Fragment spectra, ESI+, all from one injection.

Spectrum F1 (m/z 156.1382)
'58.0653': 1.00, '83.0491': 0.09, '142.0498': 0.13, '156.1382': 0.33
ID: Main product ions: 83.0491 C5H7O+, 58.0653 C3H8N+. [M+H]+ of C9H17NO, probably Triacetonamine, CC1(C)CC(=O)CC(C)(C)N1. Confidence 0.80. Eluted at 16.0 min.
Structure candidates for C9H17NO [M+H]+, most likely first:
- 80% Triacetonamine, CC1(C)CC(=O)CC(C)(C)N1
- 20% other

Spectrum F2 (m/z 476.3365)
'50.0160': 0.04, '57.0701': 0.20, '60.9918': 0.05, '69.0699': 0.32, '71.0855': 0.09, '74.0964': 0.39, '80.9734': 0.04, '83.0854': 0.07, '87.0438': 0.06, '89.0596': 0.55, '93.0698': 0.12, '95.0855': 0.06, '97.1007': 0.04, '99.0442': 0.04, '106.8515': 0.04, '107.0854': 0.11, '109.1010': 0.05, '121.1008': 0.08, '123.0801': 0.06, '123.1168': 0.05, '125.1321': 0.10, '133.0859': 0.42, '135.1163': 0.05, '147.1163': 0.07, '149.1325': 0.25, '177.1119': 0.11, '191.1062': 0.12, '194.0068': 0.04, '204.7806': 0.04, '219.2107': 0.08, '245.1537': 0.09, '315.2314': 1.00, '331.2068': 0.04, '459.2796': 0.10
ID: Peaks explained: 315.2314 C21H31O2+, 74.0964 C4H12N+. Tentative composition C28H46NO5+. Confidence 0.61. Eluted at 16.1 min.

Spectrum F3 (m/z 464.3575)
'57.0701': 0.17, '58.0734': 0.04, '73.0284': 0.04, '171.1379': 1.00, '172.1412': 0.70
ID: Assigned ions: 171.1379 C10H19O2+, 73.0284 C3H5O2+, 57.0701 C4H9+. [M+NH4]+ of C24H46O7, probably Tetraethylene glycol di(2-ethylhexanoate), CCCCC(CC)C(=O)OCCOCCOCCOCCOC(=O)C(CC)CCCC. Confidence 0.73. Eluted at 15.9 min.
Structure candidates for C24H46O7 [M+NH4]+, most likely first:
- 73% Tetraethylene glycol di(2-ethylhexanoate), CCCCC(CC)C(=O)OCCOCCOCCOCCOC(=O)C(CC)CCCC
- 27% other

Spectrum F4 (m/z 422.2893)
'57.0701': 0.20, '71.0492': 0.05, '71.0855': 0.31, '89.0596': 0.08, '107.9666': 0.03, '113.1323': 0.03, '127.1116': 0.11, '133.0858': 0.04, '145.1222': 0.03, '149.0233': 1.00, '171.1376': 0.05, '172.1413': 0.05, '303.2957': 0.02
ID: Fragment formulas: 149.0233 C8H5O3+, 71.0855 C5H11+. C24H40NO5+; most likely C24H36O5 as [M+NH4]+. No structure assigned. Likely class: Benzene and substituted derivatives. Confidence 0.89. Eluted at 16.0 min.

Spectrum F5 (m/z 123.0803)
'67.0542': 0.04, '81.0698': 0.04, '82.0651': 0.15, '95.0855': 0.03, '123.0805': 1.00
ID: Fragment formulas: 95.0855 C7H11+, 81.0698 C6H9+, 67.0542 C5H7+. C8H11O+; most likely C8H10O as [M+H]+. No structure assigned. Eluted at 16.2 min.

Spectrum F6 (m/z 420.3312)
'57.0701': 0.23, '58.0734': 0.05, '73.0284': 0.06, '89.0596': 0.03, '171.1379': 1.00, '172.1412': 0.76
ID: Peaks explained: 171.1379 C10H19O2+, 73.0284 C3H5O2+, 57.0701 C4H9+. [M+NH4]+ of C22H42O6; best candidate, uncertain: Triethylene glycol bis(2-ethylhexanoate), CCCCC(CC)C(=O)OCCOCCOCCOC(=O)C(CC)CCCC. Confidence 0.61. Eluted at 16.1 min.
Structure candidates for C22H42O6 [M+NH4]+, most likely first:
- 61% Triethylene glycol bis(2-ethylhexanoate), CCCCC(CC)C(=O)OCCOCCOCCOC(=O)C(CC)CCCC
- 39% other

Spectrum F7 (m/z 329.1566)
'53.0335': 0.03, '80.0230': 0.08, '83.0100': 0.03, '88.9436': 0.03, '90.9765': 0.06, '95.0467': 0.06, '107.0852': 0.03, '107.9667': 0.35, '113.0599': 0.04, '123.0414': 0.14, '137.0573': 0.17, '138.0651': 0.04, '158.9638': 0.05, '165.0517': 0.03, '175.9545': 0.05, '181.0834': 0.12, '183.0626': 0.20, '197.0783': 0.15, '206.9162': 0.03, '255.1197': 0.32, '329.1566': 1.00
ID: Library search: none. Formula: undetermined. Small ions: 113.0599 C6H9O2+, 107.0852 C8H11+. Eluted at 16.3 min.

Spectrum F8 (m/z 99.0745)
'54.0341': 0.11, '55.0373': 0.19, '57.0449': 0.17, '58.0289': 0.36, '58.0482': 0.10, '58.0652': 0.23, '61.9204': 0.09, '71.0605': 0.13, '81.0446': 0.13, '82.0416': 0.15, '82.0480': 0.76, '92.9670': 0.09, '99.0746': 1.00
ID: Ion formula C4H8N3+; adduct and structure open. What was isolated is the M+1 isotope of that ion. Eluted at 15.9 min.

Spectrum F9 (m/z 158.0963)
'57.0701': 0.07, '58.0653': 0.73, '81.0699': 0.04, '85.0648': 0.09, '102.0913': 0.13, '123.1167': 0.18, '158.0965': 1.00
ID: Assigned ions: 81.0699 C6H9+, 58.0653 C3H8N+. Tentative composition C11H12N+. Confidence 0.81. Eluted at 16.3 min.

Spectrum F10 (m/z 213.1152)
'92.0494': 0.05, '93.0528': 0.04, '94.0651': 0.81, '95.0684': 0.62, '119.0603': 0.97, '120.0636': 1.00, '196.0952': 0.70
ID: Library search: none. Formula: undetermined. Small ions: 119.0603 C7H7N2+, 94.0651 C6H8N+, 92.0494 C6H6N+. Eluted at 16.3 min.

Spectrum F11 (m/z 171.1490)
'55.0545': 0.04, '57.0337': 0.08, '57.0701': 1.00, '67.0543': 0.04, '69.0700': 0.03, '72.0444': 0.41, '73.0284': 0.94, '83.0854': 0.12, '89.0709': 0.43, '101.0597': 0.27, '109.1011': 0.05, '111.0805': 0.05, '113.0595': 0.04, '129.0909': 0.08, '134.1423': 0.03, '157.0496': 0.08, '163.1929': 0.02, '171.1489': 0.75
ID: Fragments: 89.0709 C3H9N2O+, 57.0701 C4H9+. Tentatively 3-Cyclohexyl-1,1-dimethylurea, CN(C)C(=O)NC1CCCCC1 or a related isomer (C9H18N2O, [M+H]+). Confidence 0.50. Eluted at 16.2 min.
Structure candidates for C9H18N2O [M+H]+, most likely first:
- 27% 3-Cyclohexyl-1,1-dimethylurea, CN(C)C(=O)NC1CCCCC1
- 5% N,N,4,4,6-pentamethyl-5,6-dihydro-1,3-oxazin-2-amine, CC1CC(C)(C)N=C(N(C)C)O1
- 68% other

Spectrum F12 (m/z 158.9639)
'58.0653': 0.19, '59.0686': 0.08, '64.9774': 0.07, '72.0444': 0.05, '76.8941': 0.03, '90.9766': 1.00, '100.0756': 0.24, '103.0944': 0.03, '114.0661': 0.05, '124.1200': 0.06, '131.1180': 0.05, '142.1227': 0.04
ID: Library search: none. Formula: undetermined. Eluted at 16.0 min.

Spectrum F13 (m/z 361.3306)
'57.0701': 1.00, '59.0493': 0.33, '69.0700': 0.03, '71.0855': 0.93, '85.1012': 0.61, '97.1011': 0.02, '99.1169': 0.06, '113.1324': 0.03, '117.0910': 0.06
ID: Assigned ions: 117.0910 C6H13O2+, 99.1169 C7H15+, 85.1012 C6H13+, 71.0855 C5H11+, 59.0493 C3H7O+, 57.0701 C4H9+. Tentatively 1-[1-(1-dodecoxypropan-2-yloxy)propan-2-yloxy]propan-2-ol, CCCCCCCCCCCCOCC(C)OCC(C)OCC(C)O or a related isomer (C21H44O4, [M+H]+). Likely class: Organooxygen compounds. Confidence 0.53. Eluted at 16.0 min.
Structure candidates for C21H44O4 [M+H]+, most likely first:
- 53% 1-[1-(1-dodecoxypropan-2-yloxy)propan-2-yloxy]propan-2-ol, CCCCCCCCCCCCOCC(C)OCC(C)OCC(C)O
- 8% 2-[2-(2-dodecoxypropoxy)propoxy]propan-1-ol, CCCCCCCCCCCCOC(C)COC(C)COC(C)CO
- 39% other

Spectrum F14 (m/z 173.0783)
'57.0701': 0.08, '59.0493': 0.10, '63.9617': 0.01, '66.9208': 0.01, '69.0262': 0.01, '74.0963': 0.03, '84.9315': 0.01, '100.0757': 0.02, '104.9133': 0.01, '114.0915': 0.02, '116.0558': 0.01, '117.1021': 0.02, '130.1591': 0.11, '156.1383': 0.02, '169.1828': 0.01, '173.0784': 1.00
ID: Tentative composition C6H14NaO4+. The call may need more than this one scan. Eluted at 16.0 min.

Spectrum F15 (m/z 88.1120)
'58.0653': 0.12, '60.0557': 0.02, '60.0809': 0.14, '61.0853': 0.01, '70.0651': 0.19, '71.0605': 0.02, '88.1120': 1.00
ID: Fragment formulas: 60.0809 C3H10N+, 58.0653 C3H8N+. C5H14N+; most likely C5H13N as [M+H]+. No structure assigned. Likely class: Organonitrogen compounds. Confidence 0.86. Eluted at 16.1 min.
Structure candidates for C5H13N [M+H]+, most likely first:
- 6% N-ethylpropan-1-amine, CCCNCC
- 6% N-ethylpropan-2-amine, CCNC(C)C
- 6% Isoamylamine, CC(C)CCN
- 5% Pentylamine, CCCCCN
- 4% N,N-dimethylpropan-1-amine, CCCN(C)C
- 73% other

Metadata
Species: Komagataella phaffii
Instrument: Q Exactive HF
Method: reverse phase, positive mode, DDA, Q Exactive HF
Project: Komagataella phaffii metabolites RP ACN
Keywords: yeast, RP, metabolites
MassIVE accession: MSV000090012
